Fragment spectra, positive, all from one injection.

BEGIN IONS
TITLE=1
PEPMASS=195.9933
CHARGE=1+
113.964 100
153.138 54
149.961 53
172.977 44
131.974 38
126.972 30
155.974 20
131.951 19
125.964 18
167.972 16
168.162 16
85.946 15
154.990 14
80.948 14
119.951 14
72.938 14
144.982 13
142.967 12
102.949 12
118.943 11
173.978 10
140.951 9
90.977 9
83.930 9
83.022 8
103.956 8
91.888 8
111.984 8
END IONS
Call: Reads as inorganic or metal-containing ion. Estimated probability 0.80. RT = 5.5 min

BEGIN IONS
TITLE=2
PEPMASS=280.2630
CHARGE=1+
95.086 100 C7H11+
69.070 76 C5H9+
81.070 75 C6H9+
83.086 72 C6H11+
263.236 67 C18H31O+ loss of NH3
67.055 62 C5H7+
109.101 62 C8H13+
280.263 58 C18H34NO+ (precursor)
97.102 52 C7H13+
245.226 49 C18H29+ loss of H2O + NH3
82.945 45
55.055 43 C4H7+
90.977 39
57.071 34 C4H9+
161.132 34
133.065 33
123.117 33 C9H15+
147.116 29 C11H15+
240.268 29
71.086 27 C5H11+
60.045 27 C2H6NO+
135.117 25 C10H15+
107.086 25 C8H11+
133.101 25 C10H13+
93.070 24 C7H9+
121.101 23 C9H13+
149.132 22 C11H17+
111.117 19 C8H15+
END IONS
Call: The ion is C18H34NO+. Estimated probability 1.00. RT = 5.0 min

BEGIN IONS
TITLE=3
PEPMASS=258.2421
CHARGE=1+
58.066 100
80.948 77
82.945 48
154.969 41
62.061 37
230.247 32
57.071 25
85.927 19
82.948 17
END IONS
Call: Tentative composition C15H32NO2+. RT = 5.4 min

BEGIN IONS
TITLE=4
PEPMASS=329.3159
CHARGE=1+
268.263 100 C17H34NO+ loss of C2H7NO
269.266 24
329.316 12 C19H41N2O2+ (precursor)
295.227 11
80.948 6
264.873 5
277.216 4
90.977 4
98.985 3
81.070 3
95.086 3
208.883 2
END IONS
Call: C19H41N2O2+; most likely C19H40N2O2 as [M+H]+. No structure assigned. Estimated probability 0.85. RT = 4.9 min.
Ranked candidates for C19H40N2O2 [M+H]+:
  0.30 N,N-dimethyl-3-(tetradecanoylamino)propan-1-amine oxide, CCCCCCCCCCCCCC(=O)NCCC[N+](C)(C)[O-]
  0.70 other

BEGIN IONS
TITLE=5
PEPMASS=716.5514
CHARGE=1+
89.060 100 C4H9O2+
133.086 45 C6H13O3+
71.086 22 C5H11+
57.071 21 C4H9+
85.102 14 C6H13+
90.977 12
177.112 10 C8H17O4+
69.071 9 C5H9+
73.065 8 C4H9O+
537.059 8
285.278 8
621.848 7
140.994 7
232.897 6
83.086 6 C6H11+
191.949 6
301.977 6
82.945 6
130.824 5
END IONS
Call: [M+NH4]+ of C36H74O12; a weak lead is CCCCCCCCCCCCCCOCCOCCOCCOCCOCCOCCOCCOCCOCCOCCOCCO or something close to it. Estimated probability 0.54. RT = 6.5 min.
Ranked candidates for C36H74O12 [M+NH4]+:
  0.54 CCCCCCCCCCCCCCOCCOCCOCCOCCOCCOCCOCCOCCOCCOCCOCCO
  0.46 other

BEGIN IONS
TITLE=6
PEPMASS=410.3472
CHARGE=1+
89.060 100
133.086 53
57.071 24 C4H9+
393.321 21 C21H45O6+ loss of NH3
80.948 20
85.102 19 C6H13+
71.086 18 C5H11+
239.148 18 C10H23O6+
90.977 13
177.112 10
216.923 6
73.065 6 C4H9O+
371.162 5
394.324 4
140.068 4
195.122 4 C8H19O5+
151.096 4
343.222 4
97.102 4
134.089 3
243.231 3
107.070 3
90.064 3
55.055 2
69.070 2
99.117 2
117.091 2
END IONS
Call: [M+NH4]+ of C21H44O6; a weak lead is 2-[2-[2-[2-(2-undecoxyethoxy)ethoxy]ethoxy]ethoxy]ethanol, CCCCCCCCCCCOCCOCCOCCOCCOCCO or something close to it. Estimated probability 0.62. RT = 5.7 min.
Ranked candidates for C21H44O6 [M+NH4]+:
  0.62 2-[2-[2-[2-(2-undecoxyethoxy)ethoxy]ethoxy]ethoxy]ethanol, CCCCCCCCCCCOCCOCCOCCOCCOCCO
  0.05 CC(C)CCCCCCCCOCCOCCOCCOCCOCCO
  0.33 other

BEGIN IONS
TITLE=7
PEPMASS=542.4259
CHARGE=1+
89.060 100 C4H9O2+
133.086 50 C6H13O3+
339.157 29
57.071 26 C4H9+
85.102 23 C6H13+
59.050 17 C3H7O+
177.112 15 C8H17O4+
90.977 14
73.065 11 C4H9O+
71.086 10 C5H11+
64.978 8
371.227 8 C16H35O9+
346.685 8
100.079 7
514.023 7
226.952 7
219.235 6
135.003 6
57.062 6
52.029 6
60.003 5
END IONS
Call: [M+NH4]+ of C27H56O9; a weak lead is CCCCCCCCCCCOCCOCCOCCOCCOCCOCCOCCOCCO or something close to it. Estimated probability 0.56. RT = 5.6 min.
Ranked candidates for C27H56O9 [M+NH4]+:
  0.56 CCCCCCCCCCCOCCOCCOCCOCCOCCOCCOCCOCCO
  0.44 other

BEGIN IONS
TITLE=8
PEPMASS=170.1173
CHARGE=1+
100.112 100 C6H14N+ loss of C3H2O2
89.071 17
109.101 16 C8H13+ loss of CH3NO2
93.070 12 C7H9+ loss of C2H7NO2
72.045 11 C3H6NO+ loss of C6H10O
135.080 10 C9H11O+ loss of H2O + NH3
125.096 8 C8H13O+ loss of CH3NO
67.055 8 C5H7+
79.055 8 C6H7+ loss of C3H9NO2
107.086 7 C8H11+ loss of CH5NO2
83.086 4 C6H11+ loss of C3H5NO2
111.081 4
153.091 4
147.025 4
128.143 4
130.061 4
88.953 3
72.081 3
155.107 3
148.027 3
81.070 3
95.086 3
109.065 3
55.055 2
148.977 2
170.117 2 C9H16NO2+ (precursor)
147.945 2
END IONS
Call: C9H16NO2+; most likely C9H15NO2 as [M+H]+. No structure assigned. Estimated probability 0.71. RT = 5.9 min

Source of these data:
Sample origin: Homo sapiens
Acquired on: Q Exactive
Material: blood plasma
Project: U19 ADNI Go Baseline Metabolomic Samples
